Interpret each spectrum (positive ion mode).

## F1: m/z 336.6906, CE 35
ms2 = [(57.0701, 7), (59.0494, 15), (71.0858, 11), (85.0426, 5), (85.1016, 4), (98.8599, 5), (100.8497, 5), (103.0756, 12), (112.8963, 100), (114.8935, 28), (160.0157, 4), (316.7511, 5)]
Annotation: Likely inorganic or metal-containing ion. RT = 20.7 min

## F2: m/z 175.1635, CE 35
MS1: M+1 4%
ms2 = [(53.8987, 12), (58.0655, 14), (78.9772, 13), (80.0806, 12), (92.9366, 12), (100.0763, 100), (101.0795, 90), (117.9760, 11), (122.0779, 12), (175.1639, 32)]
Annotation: Ion formula C8H20N3O+; adduct and structure open. What was isolated is the M+1 isotope of that ion. RT = 20.7 min

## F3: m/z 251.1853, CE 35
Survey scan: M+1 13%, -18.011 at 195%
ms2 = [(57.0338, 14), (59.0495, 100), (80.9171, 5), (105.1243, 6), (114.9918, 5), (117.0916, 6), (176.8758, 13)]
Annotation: [M+H]+ of C12H26O5; best candidate, uncertain: Tetrapropylene glycol, CC(O)COC(C)COC(C)COC(C)CO. RT = 20.7 min.
Possible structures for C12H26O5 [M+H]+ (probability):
- Tetrapropylene glycol, CC(O)COC(C)COC(C)COC(C)CO (0.53)
- CC(O)COC(C)COCC(C)OCC(C)O (0.06)
- 1-[2-[2-(2-hydroxypropoxy)propoxy]propoxy]propan-2-ol, CC(O)COCC(C)OCC(C)OCC(C)O (0.05)
- CC(O)COCC(C)OC(C)COCC(C)O (0.05)
- 3-[3-[3-(3-hydroxypropoxy)propoxy]propoxy]propan-1-ol, OCCCOCCCOCCCOCCCO (0.05)
- other (0.26)
Annotated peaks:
- 117.0916 C6H13O2+
- 59.0495 C3H7O+
- 57.0338 C3H5O+

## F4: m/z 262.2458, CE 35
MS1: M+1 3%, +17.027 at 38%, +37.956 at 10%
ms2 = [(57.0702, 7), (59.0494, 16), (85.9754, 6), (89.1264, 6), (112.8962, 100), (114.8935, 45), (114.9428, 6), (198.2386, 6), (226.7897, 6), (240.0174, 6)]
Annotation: Ion formula C15H33O3+; adduct and structure open. What was isolated is the M+1 isotope of that ion. RT = 20.7 min

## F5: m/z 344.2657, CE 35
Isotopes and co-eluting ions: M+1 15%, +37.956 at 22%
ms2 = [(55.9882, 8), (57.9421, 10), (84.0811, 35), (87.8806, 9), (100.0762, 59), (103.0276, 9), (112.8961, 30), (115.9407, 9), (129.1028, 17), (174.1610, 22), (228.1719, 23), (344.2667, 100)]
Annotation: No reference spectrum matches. No formula scored well. RT = 20.7 min

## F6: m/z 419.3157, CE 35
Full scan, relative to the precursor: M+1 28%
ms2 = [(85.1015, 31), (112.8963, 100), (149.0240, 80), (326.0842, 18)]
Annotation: Tentative composition C26H43O4+. RT = 20.7 min

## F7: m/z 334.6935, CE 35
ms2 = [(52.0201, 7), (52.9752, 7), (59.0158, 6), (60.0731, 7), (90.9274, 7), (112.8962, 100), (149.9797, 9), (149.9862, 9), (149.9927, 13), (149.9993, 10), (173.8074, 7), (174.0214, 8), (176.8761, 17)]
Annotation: Likely inorganic or metal-containing ion. RT = 20.7 min

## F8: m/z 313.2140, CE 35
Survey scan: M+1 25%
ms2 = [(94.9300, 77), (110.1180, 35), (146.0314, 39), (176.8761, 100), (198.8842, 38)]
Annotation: Ion formula C16H34KO3+; adduct and structure open. This ion alone may not settle the call. Much of the strong signal is not assigned to this ion. RT = 20.7 min

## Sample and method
Source: Vibrio cholerae
Instrument: Thermo Fusion Orbitrap
Study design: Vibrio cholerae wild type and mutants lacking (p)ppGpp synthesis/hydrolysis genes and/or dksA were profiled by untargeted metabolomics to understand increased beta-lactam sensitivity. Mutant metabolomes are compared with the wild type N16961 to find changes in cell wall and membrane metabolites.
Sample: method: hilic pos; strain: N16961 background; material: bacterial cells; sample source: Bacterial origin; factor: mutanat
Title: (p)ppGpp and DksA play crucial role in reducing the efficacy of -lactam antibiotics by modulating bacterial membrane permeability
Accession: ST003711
